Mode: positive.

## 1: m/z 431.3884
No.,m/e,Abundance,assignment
1,57.0707,7,C4H9+
2,69.0707,9,C5H9+
3,71.0862,5,C5H11+
4,81.0705,5,C6H9+
5,83.0861,11,C6H11+
6,85.1017,4,
7,97.1018,13,C7H13+
8,109.1015,3,
9,111.1173,9,C8H15+
10,151.0755,57,C9H11O2+
11,165.0912,100,C10H13O2+
12,177.0905,4,
13,191.1060,8,
14,203.1067,4,
15,205.1216,4,
16,221.1178,5,
Assignment: Tentatively alpha-Tocopherol, Cc1c(C)c2c(c(C)c1O)CCC(C)(CCCC(C)CCCC(C)CCCC(C)C)O2 or a related isomer (C29H50O2, [M+H]+). Likely class: Prenol lipids. Observed at 371 s.
Ranked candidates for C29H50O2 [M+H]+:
- alpha-Tocopherol, Cc1c(C)c2c(c(C)c1O)CCC(C)(CCCC(C)CCCC(C)CCCC(C)C)O2: 0.60
- COc1cc2c(c(C)c1C)OC(C)(CCCC(C)CCCC(C)CCCC(C)C)CC2: 0.03
- none of these: 0.37

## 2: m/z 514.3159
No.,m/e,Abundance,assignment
1,67.0551,5,C5H7+
2,81.0706,7,C6H9+
3,93.0708,4,C7H9+
4,95.0861,9,C7H11+
5,107.0857,5,C8H11+
6,109.1020,4,C8H13+
7,110.1047,5,
8,121.1015,8,C9H13+
9,132.0449,5,C8H6NO+
10,134.0602,62,C8H8NO+
11,135.1171,7,C10H15+
12,136.0393,6,C7H6NO2+
13,136.1205,6,
14,149.1326,5,C11H17+
15,154.0503,6,C7H8NO3+
16,160.0396,33,C9H6NO2+
17,178.0501,100,C9H8NO3+
18,196.0604,5,C9H10NO4+
19,236.0927,4,C12H14NO4+
20,238.0713,83,C11H12NO5+
21,238.0955,5,
22,323.2718,5,
23,324.2769,6,
24,325.2807,7,
25,342.2881,6,
26,343.2910,9,
27,495.3308,4,
28,496.3321,29,
Assignment: Ion formula probably C30H44NO6+. Observed at 338 s.

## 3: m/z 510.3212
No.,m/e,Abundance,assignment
1,81.0706,17,C6H9+
2,93.0704,14,C7H9+
3,95.0861,12,C7H11+
4,105.0703,12,C8H9+
5,107.0860,20,C8H11+
6,109.1016,11,C8H13+
7,119.0860,15,C9H11+
8,121.1015,18,C9H13+
9,133.1016,18,C10H13+
10,135.1170,27,C10H15+
11,136.0395,16,C7H6NO2+
12,147.1171,20,C11H15+
13,149.1327,20,C11H17+
14,154.0500,14,C7H8NO3+
15,159.1171,19,C12H15+
16,161.1324,21,C12H17+
17,175.1483,18,C13H19+
18,201.1639,18,C15H21+
19,211.1483,11,C16H19+
20,215.1797,19,C16H23+
21,218.0818,17,C12H12NO3+
22,236.0917,29,C12H14NO4+
23,321.2576,35,C24H33+ (C7H11NO5 lost)
24,339.2684,41,C24H35O+ (C7H9NO4 lost)
25,348.2546,13,C21H34NO3+ (C10H10O2 lost)
26,349.2566,22,
27,350.2591,40,
28,492.3103,100,
Assignment: Ion formula probably C31H44NO5+. Observed at 337 s.

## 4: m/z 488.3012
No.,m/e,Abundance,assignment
1,67.0549,7,C5H7+
2,69.0706,6,C5H9+
3,79.0549,5,C6H7+
4,81.0705,9,C6H9+
5,91.0546,6,C7H7+
6,93.0705,4,C7H9+
7,95.0860,12,C7H11+
8,105.0705,4,C8H9+
9,107.0860,5,C8H11+
10,109.1017,5,C8H13+
11,119.0857,8,C9H11+
12,133.1011,9,C10H13+
13,135.1170,3,
14,136.0394,5,C7H6NO2+
15,147.1173,3,
16,148.0394,8,C8H6NO2+
17,153.0420,8,
18,154.0500,8,C7H8NO3+
19,164.0341,3,
20,166.0502,40,C8H8NO3+
21,196.0600,3,
22,217.1950,7,C16H25+
23,258.1132,3,
24,276.1228,4,
25,352.2267,27,
26,370.2380,53,C23H32NO3+ (C5H10O3 lost)
27,388.2484,100,C23H34NO4+ (C5H8O2 lost)
Assignment: C28H42NO6+; most likely C28H41NO6 as [M+H]+. No structure assigned. Observed at 335 s.

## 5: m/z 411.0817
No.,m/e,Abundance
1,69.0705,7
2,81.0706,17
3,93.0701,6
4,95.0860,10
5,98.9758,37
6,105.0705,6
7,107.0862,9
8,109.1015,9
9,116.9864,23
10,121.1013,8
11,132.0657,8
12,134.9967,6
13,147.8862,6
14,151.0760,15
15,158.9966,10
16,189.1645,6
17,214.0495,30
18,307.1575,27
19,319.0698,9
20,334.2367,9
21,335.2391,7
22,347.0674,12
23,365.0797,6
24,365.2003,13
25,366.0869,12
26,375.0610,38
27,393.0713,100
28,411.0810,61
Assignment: Precursor loses H2O to 393.0713, 2 H2O to 375.0610, CH2O2 + H2O to 347.0674. Low-mass fragments fit 151.0760 C9H11O2+, 132.0657 C5H10NO3+, 121.1013 C9H13+, 109.1015 C8H13+, 107.0862 C8H11+, 105.0705 C8H9+, 95.0860 C7H11+, 93.0701 C7H9+, 69.0705 C5H9+. Observed at 320 s.

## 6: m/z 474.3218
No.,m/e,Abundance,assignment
1,134.0602,10,C8H8NO+
2,160.0394,7,C9H6NO2+
3,178.0499,31,C9H8NO3+
4,196.0605,100,C9H10NO4+
Assignment: Ion formula probably C28H44NO5+. This ion alone may not settle the call. Observed at 366 s.

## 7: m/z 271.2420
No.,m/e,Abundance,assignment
1,69.0706,7,C5H9+
2,73.0655,27,
3,81.0706,13,C6H9+ (C14H22 lost)
4,93.0704,6,C7H9+ (C13H22 lost)
5,95.0861,20,C7H11+ (C13H20 lost)
6,105.0702,7,C8H9+ (C12H22 lost)
7,107.0861,11,C8H11+ (C12H20 lost)
8,109.1014,17,C8H13+ (C12H18 lost)
9,113.0964,5,
10,119.0859,11,C9H11+ (C11H20 lost)
11,121.1014,13,C9H13+ (C11H18 lost)
12,123.1171,9,C9H15+ (C11H16 lost)
13,125.0600,6,
14,133.1012,7,C10H13+ (C10H18 lost)
15,135.1170,10,C10H15+ (C10H16 lost)
16,139.0385,9,
17,141.0550,8,
18,147.1166,12,C11H15+ (C9H16 lost)
19,149.1326,14,C11H17+ (C9H14 lost)
20,159.1173,8,C12H15+ (C8H16 lost)
21,161.1328,16,C12H17+ (C8H14 lost)
22,163.1480,11,C12H19+ (C8H12 lost)
23,175.1483,14,C13H19+ (C7H12 lost)
24,189.1645,7,C14H21+ (C6H10 lost)
25,199.0964,13,
26,201.1640,12,C15H21+ (C5H10 lost)
27,215.1796,14,C16H23+ (C4H8 lost)
28,271.2421,100,C20H31+ (precursor)
Assignment: Ion formula C20H31+; adduct and structure open. Observed at 321 s.

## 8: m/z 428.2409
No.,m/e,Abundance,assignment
1,69.0706,7,C5H9+
2,81.0706,14,C6H9+
3,83.0862,6,C6H11+
4,95.0860,9,C7H11+
5,95.9176,4,
6,109.1017,9,C8H13+
7,136.0753,5,C8H10NO+
8,151.0755,8,C9H11O2+
9,165.0914,14,C10H13O2+
10,166.0948,19,
11,167.0700,8,C9H11O3+
12,167.0960,7,
13,213.2429,5,
14,333.3076,5,
15,410.2305,30,C23H33NNaO4+ (H2O lost)
16,428.2404,100,C23H35NNaO5+ (precursor)
Assignment: C23H35NNaO5+; most likely C23H35NO5 as [M+Na]+. No structure assigned. Likely class: Benzene and substituted derivatives. This ion alone may not settle the call. Observed at 326 s.

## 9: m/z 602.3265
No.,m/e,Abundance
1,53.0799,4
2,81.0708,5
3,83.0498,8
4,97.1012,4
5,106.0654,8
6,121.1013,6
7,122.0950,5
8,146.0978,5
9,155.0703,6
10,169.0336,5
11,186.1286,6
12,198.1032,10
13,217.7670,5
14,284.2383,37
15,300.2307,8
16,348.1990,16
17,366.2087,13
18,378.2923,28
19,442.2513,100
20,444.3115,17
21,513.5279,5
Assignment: Low-mass fragments fit 155.0703 C8H11O3+, 121.1013 C9H13+, 106.0654 C7H8N+, 83.0498 C5H7O+. Observed at 352 s.

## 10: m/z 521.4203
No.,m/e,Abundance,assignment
1,55.0187,25,C3H3O+
2,55.0551,19,C4H7+
3,57.0707,10,C4H9+
4,67.0549,13,C5H7+
5,69.0706,100,C5H9+
6,81.0706,29,C6H9+
7,83.0862,17,C6H11+
8,93.0704,16,C7H9+
9,95.0860,30,C7H11+
10,97.1017,15,C7H13+
11,107.0860,11,C8H11+
12,109.1015,17,C8H13+
13,111.1174,13,C8H15+
14,119.0860,9,C9H11+
15,121.1014,27,C9H13+
16,123.1174,11,C9H15+
17,133.1015,16,C10H13+
18,135.1170,12,C10H15+
19,139.1119,79,C9H15O+
20,147.1175,10,C11H15+
21,189.1646,12,C14H21+
22,207.1748,10,C14H23O+
23,235.2059,13,C16H27O+
24,279.2321,18,C18H31O2+
25,329.2848,10,C23H37O+ (C9H20O4 lost)
26,347.2947,49,C23H39O2+ (C9H18O3 lost)
27,365.3063,10,C23H41O3+ (C9H16O2 lost)
28,521.4199,40,C32H57O5+ (precursor)
Assignment: C32H57O5+; most likely C32H56O5 as [M+H]+. No structure assigned. Observed at 377 s.

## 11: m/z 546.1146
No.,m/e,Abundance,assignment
1,95.0856,3,
2,331.0735,11,
3,349.0835,10,C19H13N2O5+ (C8H7NO5 lost)
4,436.0922,3,
5,456.0845,7,C24H14N3O7+ (C3H6O3 lost)
6,464.0905,8,
7,467.0851,4,
8,492.0837,22,C27H14N3O7+ (3 H2O lost)
9,510.0941,69,C27H16N3O8+ (2 H2O lost)
10,528.1041,100,C27H18N3O9+ (H2O lost)
11,546.1146,94,C27H20N3O10+ (precursor)
Assignment: Ion formula probably C27H20N3O10+. Observed at 374 s.

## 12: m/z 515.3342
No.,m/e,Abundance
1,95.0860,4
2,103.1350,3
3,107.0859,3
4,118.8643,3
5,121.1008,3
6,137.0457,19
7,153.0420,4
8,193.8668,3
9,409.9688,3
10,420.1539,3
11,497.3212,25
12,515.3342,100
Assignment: Low-mass fragments fit 137.0457 C5H5N4O+, 107.0859 C8H11+, 95.0860 C7H11+. Observed at 317 s.

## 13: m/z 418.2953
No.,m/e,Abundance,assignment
1,55.0550,14,C4H7+
2,57.0707,21,C4H9+
3,67.0549,9,C5H7+
4,69.0706,36,C5H9+
5,71.0862,15,C5H11+
6,81.0705,18,C6H9+
7,83.0861,32,C6H11+
8,93.0703,9,C7H9+
9,95.0860,21,C7H11+
10,97.1016,28,C7H13+
11,107.0859,9,C8H11+
12,108.0447,9,C6H6NO+
13,109.1015,13,C8H13+
14,111.1171,11,C8H15+
15,121.1014,12,C9H13+
16,135.1169,12,C10H15+
17,136.0393,96,C7H6NO2+
18,149.1325,9,C11H17+
19,152.0342,24,C7H6NO3+
20,154.0499,50,C7H8NO3+
21,180.0291,10,C8H6NO4+
22,218.0811,10,C12H12NO3+
23,232.0967,9,C13H14NO3+ (C12H26O lost)
24,236.0916,9,C12H14NO4+ (C13H26 lost)
25,250.1073,11,C13H16NO4+ (C12H24 lost)
26,264.1228,9,C14H18NO4+ (C11H22 lost)
27,400.2846,13,C25H38NO3+ (H2O lost)
28,418.2953,100,C25H40NO4+ (precursor)
Assignment: A weak lead: FA 18:1 amide of 5-aminosalicylic acid, C25H39NO4, [M+H]+. Observed at 345 s.

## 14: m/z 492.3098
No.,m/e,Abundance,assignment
1,81.0705,34,C6H9+
2,93.0704,22,C7H9+
3,95.0862,29,C7H11+
4,105.0700,20,C8H9+
5,107.0860,34,C8H11+
6,109.1017,29,C8H13+
7,119.0860,24,C9H11+
8,121.1014,39,C9H13+
9,133.1013,26,C10H13+
10,135.1168,40,C10H15+
11,136.0398,24,C7H6NO2+
12,145.1012,22,C11H13+
13,147.1168,34,C11H15+
14,149.1327,31,C11H17+
15,154.0502,19,C7H8NO3+
16,159.1176,26,C12H15+
17,161.1325,32,C12H17+
18,175.1485,26,C13H19+
19,177.1275,21,C12H17O+
20,187.1488,20,C14H19+
21,201.1641,41,C15H21+
22,211.1487,17,C16H19+
23,215.1801,35,C16H23+
24,218.0818,29,C12H12NO3+
25,236.0919,49,C12H14NO4+
26,321.2570,44,
27,339.2685,73,C24H35O+ (C7H7NO3 lost)
28,492.3113,100,C31H42NO4+ (precursor)
Assignment: C31H42NO4+; most likely C31H45NO6 as [M+H-2H2O]+. No structure assigned. Likely class: Steroids and steroid derivatives. Observed at 331 s.
Ranked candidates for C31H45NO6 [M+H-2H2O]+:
- CC(CCC(=O)Nc1ccc(O)c(C(=O)O)c1)C1CCC2C3CCC4CC(O)CCC4(C)C3CC(O)C12C (in silico): 0.12
- CC(CCC(=O)Nc1ccc(O)c(C(=O)O)c1)C1CCC2C3C(O)CC4CC(O)CCC4(C)C3CCC12C: 0.05
- none of these: 0.83

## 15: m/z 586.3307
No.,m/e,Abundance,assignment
1,67.0550,13,C5H7+
2,81.0705,14,C6H9+
3,83.0497,12,C5H7O+
4,93.0704,9,C7H9+
5,95.0609,18,C5H7N2+
6,95.0861,15,C7H11+
7,101.0602,34,C5H9O2+
8,106.0654,11,C7H8N+
9,119.0859,9,C9H11+
10,121.1015,9,C9H13+
11,130.0651,9,C9H8N+
12,132.0806,10,C9H10N+
13,135.1171,9,C10H15+
14,184.1118,9,C13H14N+
15,186.1275,8,C13H16N+
16,198.1029,8,C12H12N3+
17,198.1276,8,C14H16N+
18,200.1434,24,C14H18N+
19,310.2529,64,C22H32N+
20,312.2682,14,C22H34N+
21,326.2478,14,C22H32NO+
22,356.1423,14,
23,356.2045,14,C22H30NOS+
24,374.2145,21,C22H32NO2S+
25,402.2907,9,C27H36N3+ (C5H12O5S lost)
26,404.3050,12,C24H40N2O3+•
27,428.3171,10,C27H42NO3+ (C5H6N2O2S lost)
28,468.2684,100,C27H38N3O2S+ (C5H10O3 lost)
Assignment: Ion formula probably C32H48N3O5S+. Observed at 336 s.

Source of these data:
Source: Homo sapiens
Mass spectrometer: Q Exactive
This injection: time: visit T1; clinical group: rheumatoid arthritis; method: C18 reverse phase, ESI positive, Q Exactive; material: feces; extract: methanol-water (1:1); treatment: anti-inflammatory diet
Data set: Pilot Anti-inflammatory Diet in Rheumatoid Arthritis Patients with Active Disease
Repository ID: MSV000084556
